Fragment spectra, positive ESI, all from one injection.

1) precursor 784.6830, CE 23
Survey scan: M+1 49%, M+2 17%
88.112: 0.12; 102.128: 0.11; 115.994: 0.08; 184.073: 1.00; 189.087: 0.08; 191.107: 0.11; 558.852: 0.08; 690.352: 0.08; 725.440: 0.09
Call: Unassigned. Retention 5.7 min.

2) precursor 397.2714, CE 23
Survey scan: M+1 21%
57.070: 0.56 = C4H9+; 81.070: 0.64 = C6H9+; 99.081: 0.31 = C6H11O+; 109.101: 0.28 = C8H13+; 127.112: 1.00 = C8H15O+; 134.118: 0.35; 137.132: 0.27 = C10H17+; 155.143: 0.89 = C10H19O+; 171.812: 0.23; 313.857: 0.28
323.227: 0.77; 341.236: 0.79
Call: Best ion formula, uncertain: C21H42KO4+. This ion alone may not settle the call. Estimated probability 0.71. Retention 5.7 min.

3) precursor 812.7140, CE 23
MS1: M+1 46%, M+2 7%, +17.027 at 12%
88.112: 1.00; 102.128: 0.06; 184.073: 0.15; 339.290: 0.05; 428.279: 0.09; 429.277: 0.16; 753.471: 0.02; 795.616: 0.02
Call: No annotation. Retention 5.7 min.

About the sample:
Sample origin: Homo sapiens
MS platform: Thermo Orbitrap Exploris 240
Study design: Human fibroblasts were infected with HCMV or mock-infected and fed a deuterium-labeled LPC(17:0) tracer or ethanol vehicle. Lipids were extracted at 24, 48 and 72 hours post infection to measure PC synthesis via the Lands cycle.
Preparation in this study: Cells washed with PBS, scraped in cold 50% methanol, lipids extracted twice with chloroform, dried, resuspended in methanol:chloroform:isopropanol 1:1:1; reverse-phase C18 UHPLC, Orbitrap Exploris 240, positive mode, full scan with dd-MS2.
Strain: HFF-hTERT fibroblasts
Material: cultured fibroblast cells
Time: 24 hours post infection
Treatment: mock infection
Project: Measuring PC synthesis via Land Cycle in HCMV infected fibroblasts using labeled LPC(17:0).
